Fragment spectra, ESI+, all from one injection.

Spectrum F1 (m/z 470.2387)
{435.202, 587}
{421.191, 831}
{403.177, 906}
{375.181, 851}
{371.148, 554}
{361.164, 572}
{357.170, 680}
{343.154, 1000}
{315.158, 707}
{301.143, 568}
C23H36NO9+; most likely C23H32O9 as [M+NH4]+. No structure assigned. This scan alone may not settle the call. RT 492 s.
Peak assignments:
  m/z 343.154 C20H23O5+
  m/z 357.170 C21H25O5+
  m/z 361.164 C20H25O6+
  m/z 371.148 C21H23O6+
  m/z 375.181 C21H27O6+
  m/z 403.177 C22H27O7+
  m/z 435.202 C23H31O8+

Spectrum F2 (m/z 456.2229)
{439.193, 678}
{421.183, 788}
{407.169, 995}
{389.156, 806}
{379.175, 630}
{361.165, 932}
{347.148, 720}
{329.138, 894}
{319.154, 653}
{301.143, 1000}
C22H34NO9+; most likely C22H30O9 as [M+NH4]+. No structure assigned. RT 493 s.
Peak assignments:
  m/z 319.154 C18H23O5+
  m/z 329.138 C19H21O5+
  m/z 347.148 C19H23O6+
  m/z 361.165 C20H25O6+
  m/z 379.175 C20H27O7+
  m/z 407.169 C21H27O8+

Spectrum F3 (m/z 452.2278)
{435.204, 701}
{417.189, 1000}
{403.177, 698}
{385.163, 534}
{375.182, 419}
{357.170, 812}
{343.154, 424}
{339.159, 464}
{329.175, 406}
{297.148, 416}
C23H34NO8+; most likely C23H30O8 as [M+NH4]+. No structure assigned. RT 494 s.
Peak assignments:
  m/z 329.175 C20H25O4+
  m/z 339.159 C21H23O4+
  m/z 343.154 C20H23O5+
  m/z 357.170 C21H25O5+
  m/z 385.163 C22H25O6+
  m/z 403.177 C22H27O7+

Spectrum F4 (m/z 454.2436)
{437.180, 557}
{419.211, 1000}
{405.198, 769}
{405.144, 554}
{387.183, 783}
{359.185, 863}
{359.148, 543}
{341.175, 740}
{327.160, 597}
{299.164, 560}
The ion is C23H36NO8+. This scan alone may not settle the call. RT 495 s.

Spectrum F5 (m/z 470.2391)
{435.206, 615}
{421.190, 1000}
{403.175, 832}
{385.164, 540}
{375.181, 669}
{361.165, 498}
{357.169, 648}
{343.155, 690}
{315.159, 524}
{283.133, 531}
C23H36NO9+; most likely C23H32O9 as [M+NH4]+. No structure assigned. RT 498 s.
Peak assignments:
  m/z 343.155 C20H23O5+
  m/z 357.169 C21H25O5+
  m/z 361.165 C20H25O6+
  m/z 375.181 C21H27O6+
  m/z 385.164 C22H25O6+
  m/z 403.175 C22H27O7+

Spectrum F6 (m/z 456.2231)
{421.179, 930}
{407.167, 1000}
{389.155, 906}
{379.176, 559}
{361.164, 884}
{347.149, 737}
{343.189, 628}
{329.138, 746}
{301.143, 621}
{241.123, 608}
C22H34NO9+; most likely C22H30O9 as [M+NH4]+. No structure assigned. RT 499 s.
Peak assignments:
  m/z 241.123 C16H17O2+
  m/z 329.138 C19H21O5+
  m/z 343.189 C21H27O4+
  m/z 347.149 C19H23O6+
  m/z 361.164 C20H25O6+
  m/z 379.176 C20H27O7+

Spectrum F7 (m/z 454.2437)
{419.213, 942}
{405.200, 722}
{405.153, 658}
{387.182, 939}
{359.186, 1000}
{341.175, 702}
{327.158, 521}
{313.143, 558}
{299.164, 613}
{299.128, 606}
C23H36NO8+; most likely C23H32O8 as [M+NH4]+. No structure assigned. RT 501 s.

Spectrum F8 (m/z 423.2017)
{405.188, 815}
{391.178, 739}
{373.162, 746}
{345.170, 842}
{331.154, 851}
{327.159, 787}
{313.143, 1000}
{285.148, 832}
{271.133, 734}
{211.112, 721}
C22H31O8+; most likely C22H30O8 as [M+H]+. No structure assigned. RT 502 s.
Peak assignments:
  m/z 211.112 C15H15O+
  m/z 271.133 C17H19O3+
  m/z 285.148 C18H21O3+
  m/z 313.143 C19H21O4+
  m/z 327.159 C20H23O4+
  m/z 331.154 C19H23O5+
  m/z 345.170 C20H25O5+

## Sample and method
Source given for the study: environmental samples
Instrument: Q Exactive
Extract: solid phase extraction (PPL), methanol
Method: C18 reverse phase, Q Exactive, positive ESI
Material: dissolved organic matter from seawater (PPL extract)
Study: Lab ETNP 2017 and 2018
Tags: DOM, marine metabolomes
